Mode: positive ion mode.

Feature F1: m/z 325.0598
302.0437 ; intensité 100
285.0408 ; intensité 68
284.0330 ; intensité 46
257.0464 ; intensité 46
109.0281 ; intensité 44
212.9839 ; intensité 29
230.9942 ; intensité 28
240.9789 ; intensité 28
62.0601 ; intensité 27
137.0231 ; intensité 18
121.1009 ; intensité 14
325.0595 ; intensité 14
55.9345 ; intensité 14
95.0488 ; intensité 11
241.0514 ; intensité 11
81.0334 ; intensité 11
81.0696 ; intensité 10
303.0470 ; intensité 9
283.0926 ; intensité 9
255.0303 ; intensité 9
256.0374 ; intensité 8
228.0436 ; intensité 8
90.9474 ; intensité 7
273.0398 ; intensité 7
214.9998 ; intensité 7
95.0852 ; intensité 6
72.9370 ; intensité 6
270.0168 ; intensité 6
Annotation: Reads as iron adduct ion (FeC13H19NO5+). Retention time: 2.7 min.

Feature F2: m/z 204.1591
118.1223 ; intensité 100 "C6H16NO+ loss of C4H6O2"
83.0853 ; intensité 60 "C6H11+ loss of C4H11NO3"
204.1590 ; intensité 50 "C10H22NO3+ (precursor)"
139.9818 ; intensité 30
100.1118 ; intensité 28 "C6H14N+ loss of C4H8O3"
186.1486 ; intensité 18 "C10H20NO2+ loss of H2O"
55.0544 ; intensité 17 "C4H7+ loss of C6H15NO3"
62.0601 ; intensité 16 "C2H8NO+ loss of C8H14O2"
144.1016 ; intensité 13 "C7H14NO2+ loss of C3H8O"
87.0438 ; intensité 8 "C4H7O2+ loss of C6H15NO"
136.0617 ; intensité 6
163.0748 ; intensité 6
151.0723 ; intensité 6
187.0739 ; intensité 6
145.0648 ; intensité 5
177.0898 ; intensité 5
101.0957 ; intensité 5 "C6H13O+ loss of C4H9NO2"
57.0702 ; intensité 5 "C4H9+ loss of C6H13NO3"
69.0698 ; intensité 4 "C5H9+ loss of C5H13NO3"
69.0335 ; intensité 4 "C4H5O+ loss of C6H17NO2"
177.0544 ; intensité 4
81.0699 ; intensité 4
119.1259 ; intensité 4
84.0885 ; intensité 4
145.1004 ; intensité 3
159.0799 ; intensité 3
105.0696 ; intensité 3
159.1164 ; intensité 3
Annotation: Likely formula C10H21NO3 ([M+H]+, ion C10H22NO3+). Retention time: 2.7 min.

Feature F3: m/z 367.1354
151.0722 ; intensité 100 "C7H12NaO2+"
305.0983 ; intensité 10 "C14H18NaO6+ loss of C2H6O2"
165.0880 ; intensité 9 "C8H14NaO2+"
109.0282 ; intensité 8 "C6H5O2+"
231.0984 ; intensité 7 "C12H16NaO3+ loss of C4H8O5"
335.1086 ; intensité 7 "C15H20NaO7+ loss of CH4O"
275.0888 ; intensité 6 "C13H16NaO5+ loss of C3H8O3"
183.0986 ; intensité 6 "C8H16NaO3+ loss of C8H8O5"
317.0988 ; intensité 4
287.0885 ; intensité 4
155.0333 ; intensité 4
152.0765 ; intensité 3
163.0723 ; intensité 3
Annotation: Ion formula probably C16H24NaO8+. Another ion of the same compound would help confirm this. Retention time: 2.7 min.

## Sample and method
Sample origin: Alternaria
Acquired on: Q Exactive
Sample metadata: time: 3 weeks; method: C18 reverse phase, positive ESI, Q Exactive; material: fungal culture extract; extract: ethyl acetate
Title: Chemical and Genetic Fungal Diversity
